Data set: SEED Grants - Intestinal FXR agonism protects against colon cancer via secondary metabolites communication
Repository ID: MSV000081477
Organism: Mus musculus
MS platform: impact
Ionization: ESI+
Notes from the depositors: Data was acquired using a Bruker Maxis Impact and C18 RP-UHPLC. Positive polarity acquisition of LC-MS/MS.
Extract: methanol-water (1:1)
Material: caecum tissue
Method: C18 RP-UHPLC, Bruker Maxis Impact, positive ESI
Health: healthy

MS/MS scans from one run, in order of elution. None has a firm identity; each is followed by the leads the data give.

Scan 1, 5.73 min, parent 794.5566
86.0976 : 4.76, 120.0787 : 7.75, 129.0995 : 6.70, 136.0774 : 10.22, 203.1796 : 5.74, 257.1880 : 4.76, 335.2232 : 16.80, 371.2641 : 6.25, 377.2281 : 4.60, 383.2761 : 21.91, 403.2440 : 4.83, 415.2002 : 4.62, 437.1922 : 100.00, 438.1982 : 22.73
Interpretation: Composition C48H76NO8+; not identified further. This ion alone may not settle the call.

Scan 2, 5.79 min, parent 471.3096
107.0859 : 44.56 = C8H11+, 133.1001 : 34.67 = C10H13+, 135.1173 : 30.40 = C10H15+, 145.1013 : 43.73 = C11H13+, 159.1179 : 48.00, 161.1325 : 31.93 = C12H17+, 171.1173 : 31.23 = C13H15+, 173.1323 : 100.00 = C13H17+, 175.1482 : 58.59 = C13H19+, 187.1491 : 61.62, 189.1622 : 76.17, 201.1635 : 53.22 = C15H21+, 219.1380 : 34.38 = C14H19O2+, 245.1555 : 36.94
Interpretation: C29H43O5+; most likely C29H42O5 as [M+H]+. No structure assigned. Confidence 0.81.

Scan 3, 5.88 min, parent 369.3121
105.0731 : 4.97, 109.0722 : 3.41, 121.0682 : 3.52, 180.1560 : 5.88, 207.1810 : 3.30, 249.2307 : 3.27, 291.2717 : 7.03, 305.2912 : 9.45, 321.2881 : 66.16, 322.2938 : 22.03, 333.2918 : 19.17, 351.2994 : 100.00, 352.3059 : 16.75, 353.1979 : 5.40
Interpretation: Tentative composition C21H41N2O3+. This scan alone may not settle the call.

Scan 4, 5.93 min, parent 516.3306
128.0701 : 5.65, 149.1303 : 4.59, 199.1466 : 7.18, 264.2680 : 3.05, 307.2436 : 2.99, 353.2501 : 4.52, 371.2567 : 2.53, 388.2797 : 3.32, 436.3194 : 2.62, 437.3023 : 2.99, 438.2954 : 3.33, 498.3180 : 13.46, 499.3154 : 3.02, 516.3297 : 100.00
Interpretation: No annotation.

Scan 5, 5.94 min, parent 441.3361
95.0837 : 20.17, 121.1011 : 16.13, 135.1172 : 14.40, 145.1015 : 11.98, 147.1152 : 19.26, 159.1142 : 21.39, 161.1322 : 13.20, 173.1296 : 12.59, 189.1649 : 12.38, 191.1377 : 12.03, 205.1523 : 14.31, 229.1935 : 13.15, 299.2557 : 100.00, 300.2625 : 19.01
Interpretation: Tentative composition C29H45O3+.

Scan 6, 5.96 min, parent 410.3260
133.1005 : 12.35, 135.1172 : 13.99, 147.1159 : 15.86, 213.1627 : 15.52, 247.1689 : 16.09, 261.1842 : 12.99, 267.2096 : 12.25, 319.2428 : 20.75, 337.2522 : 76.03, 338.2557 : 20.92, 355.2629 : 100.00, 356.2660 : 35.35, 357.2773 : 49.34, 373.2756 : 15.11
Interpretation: Composition C24H44NO4+; not identified further. This scan alone may not settle the call. Some main peaks are unassigned, so the spectrum may be mixed.

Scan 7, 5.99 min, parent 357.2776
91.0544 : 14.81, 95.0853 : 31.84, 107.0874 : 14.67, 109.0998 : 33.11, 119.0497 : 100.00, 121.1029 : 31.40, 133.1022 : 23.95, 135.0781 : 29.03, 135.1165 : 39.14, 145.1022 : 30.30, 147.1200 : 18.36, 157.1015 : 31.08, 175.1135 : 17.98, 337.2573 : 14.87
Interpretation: Composition C24H37O2+; not identified further. Possibly formed in the source.

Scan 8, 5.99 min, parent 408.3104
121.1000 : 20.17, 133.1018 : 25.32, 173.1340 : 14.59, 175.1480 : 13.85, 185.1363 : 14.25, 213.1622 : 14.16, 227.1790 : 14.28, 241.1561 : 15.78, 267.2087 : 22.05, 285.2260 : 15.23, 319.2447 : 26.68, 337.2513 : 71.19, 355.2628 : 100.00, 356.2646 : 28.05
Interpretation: Composition C24H42NO4+; not identified further. This scan alone may not settle the call.

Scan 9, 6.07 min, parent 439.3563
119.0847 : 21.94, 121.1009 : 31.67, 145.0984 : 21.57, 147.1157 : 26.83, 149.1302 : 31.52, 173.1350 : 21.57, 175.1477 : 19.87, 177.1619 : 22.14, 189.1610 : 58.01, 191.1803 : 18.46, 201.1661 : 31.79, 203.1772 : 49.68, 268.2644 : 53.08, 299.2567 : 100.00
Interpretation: Fragments with one fitting formula: 121.1009 C9H13+, 119.0847 C9H11+.

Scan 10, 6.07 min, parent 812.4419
129.0995 : 13.09, 149.1345 : 17.96, 191.1784 : 56.35 = C14H23+, 201.1637 : 31.20 = C15H21+, 203.1773 : 23.95, 205.1942 : 65.19 = C15H25+, 206.1986 : 19.20, 247.1685 : 35.99 = C16H23O2+, 261.1833 : 14.60, 289.2159 : 17.60 = C19H29O2+, 337.2316 : 22.51, 393.3485 : 20.98, 439.3549 : 100.00 = C30H47O2+, 440.3611 : 40.33
Interpretation: C41H66NO15+; most likely C41H62O15 as [M+NH4]+. No structure assigned. This scan alone may not settle the call. Confidence 0.79.
Ranked candidates for C41H62O15 [M+NH4]+: Betavulgaroside IV, CC1(C)CCC2(C(=O)O)CCC3(C)C(=CCC4C5(C)CCC(OC6OC(C(=O)O)C(O)C(OC(OCC(=O)O)C(O)C(=O)O)C6O)C(C)(C)C5CCC43C)C2C1 12% | C=C1CCC2(C(=O)OC3OC(CO)C(O)C(O)C3O)CCC3(C)C(=CCC4C5(C)CCC(OC6OC(C(=O)O)C(O)C(O)C6O)C(C)(CO)C5CCC43C)C2C1 6% | CC1(C)C(OC2OC(C(=O)O)C(O)C(O)C2O)CCC2(C)C1CCC1(C)C2CC=C2C3CC4(CCC3(C(=O)OC3OC(CO)C(O)C(O)C3O)CCC21C)CO4 (in silico) 3% | none of these 79%

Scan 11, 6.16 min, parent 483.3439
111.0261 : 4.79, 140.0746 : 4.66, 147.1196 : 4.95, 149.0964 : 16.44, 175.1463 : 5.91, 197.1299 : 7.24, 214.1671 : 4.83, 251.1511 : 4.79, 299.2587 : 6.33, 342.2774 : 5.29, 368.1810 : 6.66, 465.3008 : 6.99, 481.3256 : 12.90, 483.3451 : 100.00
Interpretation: Tentative composition C29H48NaO4+. This scan alone may not settle the call.

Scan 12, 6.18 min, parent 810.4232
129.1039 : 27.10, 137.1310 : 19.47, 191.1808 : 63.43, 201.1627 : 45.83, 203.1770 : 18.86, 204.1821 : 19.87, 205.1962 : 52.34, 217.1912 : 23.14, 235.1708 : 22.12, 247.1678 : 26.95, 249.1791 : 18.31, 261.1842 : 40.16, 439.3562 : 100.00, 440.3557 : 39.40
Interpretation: Tentative composition C41H64NO15+. This scan alone may not settle the call.

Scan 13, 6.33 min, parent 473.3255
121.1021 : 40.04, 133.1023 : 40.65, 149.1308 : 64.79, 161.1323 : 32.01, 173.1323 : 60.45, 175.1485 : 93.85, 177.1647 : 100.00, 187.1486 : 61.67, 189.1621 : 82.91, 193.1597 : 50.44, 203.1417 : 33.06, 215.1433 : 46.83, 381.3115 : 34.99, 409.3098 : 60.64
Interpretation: Tentative composition C29H45O5+. This scan alone may not settle the call.

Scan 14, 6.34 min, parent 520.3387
84.0791 : 9.48, 86.0947 : 6.67, 104.1048 : 7.82, 124.9987 : 24.82, 144.0740 : 7.02, 173.1334 : 7.07, 175.1517 : 7.51, 184.0732 : 100.00 = C5H15NO4P+, 402.1935 : 5.32, 406.0315 : 5.41, 481.3274 : 9.21 = C24H50O7P+ loss of C2HN, 517.2971 : 5.41, 518.2868 : 7.78, 520.3456 : 19.76 = C26H51NO7P+ (precursor)
Interpretation: Likely the lipid LPC 18:2 (C26H50NO7P, [M+H]+). Confidence 0.76.

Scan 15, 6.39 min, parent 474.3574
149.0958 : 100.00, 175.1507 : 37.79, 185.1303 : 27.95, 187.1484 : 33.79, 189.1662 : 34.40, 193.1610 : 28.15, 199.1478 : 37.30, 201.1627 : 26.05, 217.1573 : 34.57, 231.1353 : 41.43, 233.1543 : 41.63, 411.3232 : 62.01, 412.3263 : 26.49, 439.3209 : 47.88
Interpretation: Composition C29H48NO4+; not identified further. This scan alone may not settle the call.

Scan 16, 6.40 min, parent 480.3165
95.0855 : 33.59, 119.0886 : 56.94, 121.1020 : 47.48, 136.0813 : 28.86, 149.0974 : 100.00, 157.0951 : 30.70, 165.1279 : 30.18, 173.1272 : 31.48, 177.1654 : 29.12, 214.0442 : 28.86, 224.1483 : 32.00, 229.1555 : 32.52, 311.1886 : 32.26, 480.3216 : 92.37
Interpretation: Fragments with one fitting formula: 165.1279 C11H17O+, 95.0855 C7H11+.

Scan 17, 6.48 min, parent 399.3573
239.2364 : 2.32, 296.2941 : 100.00 = C19H38NO+ loss of C4H9NO2, 297.2978 : 18.35, 298.2978 : 1.52
Interpretation: [M+H]+ of C23H46N2O3; probably pendecamaine, CCCCCCCCCCCCCCCC(=O)NCCC[N+](C)(C)CC(=O)[O-] or a near isomer. Class: Carboxylic acids and derivatives. Confidence 0.80.
Ranked candidates for C23H46N2O3 [M+H]+: pendecamaine, CCCCCCCCCCCCCCCC(=O)NCCC[N+](C)(C)CC(=O)[O-] 80% | none of these 20%

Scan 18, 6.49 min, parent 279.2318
79.0521 : 21.89, 81.0701 : 40.92 = C6H9+ loss of C12H22O2, 82.0716 : 9.52, 91.0543 : 18.84 = C7H7+ loss of C11H24O2, 93.0700 : 33.59 = C7H9+ loss of C11H22O2, 95.0862 : 100.00 = C7H11+ loss of C11H20O2, 105.0706 : 15.16 = C8H9+ loss of C10H22O2, 107.0866 : 28.00, 109.1007 : 28.54 = C8H13+ loss of C10H18O2, 121.0980 : 13.33, 132.0897 : 15.43, 135.1182 : 18.90, 163.1094 : 10.27, 177.1264 : 10.47 = C12H17O+ loss of C6H14O
Interpretation: Likely the lipid FA 18:3 (C18H30O2, [M+H]+). Confidence 0.70.

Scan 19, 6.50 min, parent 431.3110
106.0511 : 33.30, 107.0863 : 8.34 = C8H11+, 116.0359 : 11.00 = C7H4N2+•, 121.1041 : 5.50, 145.0610 : 100.00 = C5H9N2O3+, 149.1321 : 6.46 = C11H17+, 151.1457 : 6.15, 163.0700 : 15.75, 233.2260 : 15.71 = C17H29+ loss of C5H14N2O6, 251.2384 : 16.63, 280.2636 : 58.01 = C18H34NO+ loss of C4H9NO5, 281.2671 : 9.27, 298.2758 : 12.34, 395.2885 : 11.77 = C22H39N2O4+ loss of 2 H2O
Interpretation: Tentative composition C22H43N2O6+. This scan alone may not settle the call. Confidence 0.77.

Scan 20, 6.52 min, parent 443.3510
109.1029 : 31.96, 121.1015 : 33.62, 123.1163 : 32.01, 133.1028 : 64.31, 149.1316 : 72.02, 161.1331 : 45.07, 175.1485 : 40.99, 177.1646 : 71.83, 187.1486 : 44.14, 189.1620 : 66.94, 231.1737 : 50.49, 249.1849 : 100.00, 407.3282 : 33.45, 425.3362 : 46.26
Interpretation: Tentative composition C29H47O3+. This scan alone may not settle the call.

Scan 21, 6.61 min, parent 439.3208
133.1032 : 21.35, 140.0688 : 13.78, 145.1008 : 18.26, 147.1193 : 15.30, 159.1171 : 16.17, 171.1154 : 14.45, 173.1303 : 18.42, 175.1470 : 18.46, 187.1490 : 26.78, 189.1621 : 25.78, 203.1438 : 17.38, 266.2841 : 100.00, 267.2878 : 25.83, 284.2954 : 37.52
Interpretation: Tentative composition C29H43O3+. This scan alone may not settle the call.

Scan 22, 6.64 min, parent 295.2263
91.0534 : 39.28 = C7H7+, 93.0716 : 44.43, 95.0499 : 38.62 = C6H7O+, 95.0849 : 35.30 = C7H11+, 107.0852 : 51.46 = C8H11+ loss of C10H20O3, 109.1014 : 37.33 = C8H13+ loss of C10H18O3, 117.0697 : 26.12 = C9H9+ loss of C9H22O3, 119.0857 : 43.31 = C9H11+ loss of C9H20O3, 121.1003 : 44.56 = C9H13+ loss of C9H18O3, 123.0769 : 24.56, 133.0997 : 28.74, 135.1182 : 61.96, 151.1120 : 62.01 = C10H15O+ loss of C8H16O2, 179.1429 : 100.00 = C12H19O+ loss of C6H12O2
Interpretation: C18H31O3+; most likely C18H30O3 as [M+H]+. No structure assigned. Confidence 0.78.

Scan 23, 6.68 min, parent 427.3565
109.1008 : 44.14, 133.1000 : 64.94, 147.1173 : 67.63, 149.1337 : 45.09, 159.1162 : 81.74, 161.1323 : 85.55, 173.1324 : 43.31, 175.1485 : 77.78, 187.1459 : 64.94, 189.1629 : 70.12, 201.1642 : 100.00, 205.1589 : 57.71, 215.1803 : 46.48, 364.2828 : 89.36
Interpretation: Fragments with one fitting formula: 173.1324 C13H17+, 161.1323 C12H17+, 159.1162 C12H15+, 147.1173 C11H15+, 109.1008 C8H13+.

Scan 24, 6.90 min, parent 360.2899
121.1008 : 3.54 = C9H13+, 135.1163 : 2.94 = C10H15+, 137.0594 : 2.13 = C8H9O2+, 148.1120 : 2.45 = C10H14N+, 149.1297 : 2.77, 150.0546 : 12.89 = C8H8NO2+, 151.0617 : 3.16 = C8H9NO2+•, 152.0706 : 4.06 = C8H10NO2+, 162.1282 : 4.46 = C11H16N+ loss of C12H22O2, 164.0687 : 4.54, 206.1174 : 2.09 = C12H16NO2+ loss of C11H22, 248.1615 : 2.16, 290.2091 : 2.64, 360.2892 : 100.00 = C23H38NO2+ (precursor)
Interpretation: Tentative composition C23H38NO2+. Confidence 0.80.
Ranked candidates for C23H37NO2 [M+H]+: 4-(hexadec-15-enylamino)benzoic acid, C=CCCCCCCCCCCCCCCNc1ccc(C(=O)O)cc1 13% | CC(CC#N)C1CCC2C3C(O)CC4CC(O)CCC4(C)C3CCC12C 9% | none of these 78%

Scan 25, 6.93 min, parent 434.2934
107.0174 : 5.52, 120.0113 : 15.56 = C3H6NO2S+, 132.0467 : 6.05 = C5H10NOS+, 133.0310 : 8.48 = C5H9O2S+, 178.0518 : 5.33, 179.0376 : 100.00 = C6H11O4S+, 196.0620 : 10.94, 255.2113 : 14.69 = C19H27+ loss of C3H17NO5S, 256.2650 : 8.24, 273.2234 : 20.20 = C16H33OS+ loss of C6H11NO4, 280.2610 : 7.59, 313.2733 : 7.50 = C19H37O3+ loss of C3H7NO2S, 326.2682 : 34.69 = C19H36NO3+ loss of C3H8O2S, 358.2409 : 14.75 = C19H36NO3S+ loss of C3H8O2
Interpretation: [M+H]+ of C22H43NO5S; a weak lead is CCCCCCCCCCCCCCCC(=O)NC(CSCC(O)CO)C(=O)O or something close to it. Class: Carboxylic acids and derivatives. Confidence 0.67.
Ranked candidates for C22H43NO5S [M+H]+: CCCCCCCCCCCCCCCC(=O)NC(CSCC(O)CO)C(=O)O 67% | CCCCCCCCCCCCCCCC(=O)NC(CSC(CO)CO)C(=O)O 5% | none of these 28%

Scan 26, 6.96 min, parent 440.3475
113.0701 : 46.24 = C5H9N2O+, 119.0852 : 19.25 = C9H11+, 135.1165 : 30.59 = C10H15+, 159.0757 : 100.00 = C6H11N2O3+, 159.1164 : 24.90 = C12H15+, 175.1460 : 20.09, 187.1466 : 23.02, 199.1469 : 18.80, 205.1602 : 20.95, 247.2392 : 23.18, 265.2501 : 29.00, 283.2585 : 20.78, 340.3222 : 36.01 = C21H42NO2+ loss of C3H4N2O2, 423.3196 : 27.54 = C24H43N2O4+ loss of NH3
Interpretation: C24H46N3O4+; most likely C24H45N3O4 as [M+H]+. No structure assigned. Class: Carboxylic acids and derivatives. Confidence 0.78.

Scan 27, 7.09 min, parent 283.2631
91.0549 : 22.72 = C7H7+ loss of C11H28O2, 93.0708 : 51.90 = C7H9+ loss of C11H26O2, 95.0851 : 69.82 = C7H11+ loss of C11H24O2, 97.0655 : 46.92 = C6H9O+ loss of C12H26O, 97.1022 : 28.22, 107.0857 : 100.00 = C8H11+ loss of C10H24O2, 108.0889 : 24.06, 109.1015 : 23.67 = C8H13+ loss of C10H22O2, 111.0800 : 25.32 = C7H11O+ loss of C11H24O, 121.1016 : 88.13 = C9H13+ loss of C9H22O2, 125.0977 : 23.82, 135.1167 : 80.71 = C10H15+ loss of C8H20O2, 149.1320 : 52.34 = C11H17+ loss of C7H18O2, 163.1484 : 35.11
Interpretation: C18H35O2+; most likely C18H34O2 as [M+H]+. No structure assigned. Class: Fatty Acyls. Confidence 0.87.

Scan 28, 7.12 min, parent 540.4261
102.0926 : 9.63, 123.1169 : 13.54 = C9H15+, 124.1192 : 1.38, 283.2629 : 44.70 = C18H35O2+, 284.2678 : 8.23, 300.2913 : 2.28, 340.3201 : 100.00 = C21H42NO2+, 341.3239 : 25.49, 342.3283 : 2.08, 366.3338 : 3.17, 367.3404 : 2.46, 422.3950 : 1.19, 540.4254 : 14.60 = C31H58NO6+ (precursor)
Interpretation: C31H58NO6+; most likely C31H57NO6 as [M+H]+. No structure assigned. Class: Fatty Acyls. Confidence 0.81.
Ranked candidates for C31H57NO6 [M+H]+: CCCCCCCCCCCCCCCC(=O)OCCN1C(C)(C)CC(OC(=O)CCC(=O)O)CC1(C)C (in silico) 23% | none of these 77%

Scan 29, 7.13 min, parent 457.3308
149.1314 : 48.05 = C11H17+, 159.1165 : 33.35 = C12H15+, 161.1320 : 34.40 = C12H17+, 173.1314 : 35.40 = C13H17+, 175.1472 : 46.51 = C13H19+, 177.1646 : 100.00, 185.1314 : 32.20 = C14H17+, 189.1631 : 47.73 = C14H21+, 199.1492 : 43.43, 203.1429 : 29.17 = C14H19O+, 203.1790 : 41.53 = C15H23+, 217.1575 : 44.92 = C15H21O+, 231.1396 : 27.17, 245.1538 : 49.56 = C16H21O2+
Interpretation: C29H45O4+; most likely C29H44O4 as [M+H]+. No structure assigned. Confidence 0.80.
